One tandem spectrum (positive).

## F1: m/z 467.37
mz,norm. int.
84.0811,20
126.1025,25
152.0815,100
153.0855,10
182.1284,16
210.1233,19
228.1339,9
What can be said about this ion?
Fragments with one fitting formula: 152.0815 C7H10N3O+, 84.0811 C5H10N+. Formula: undetermined. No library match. It comes off at 6.5 min.

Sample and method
Source: Euphorbiaceae
Acquired on: Q-Exactive Plus
Preparation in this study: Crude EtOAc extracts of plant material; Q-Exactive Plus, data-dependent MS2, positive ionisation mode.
Method: Q-Exactive Plus, ddMS2, positive mode
Setting: New Caledonia
Extract: ethyl acetate
Material: plant crude extract
Title: New Caledonian Euphorbiaceae part1
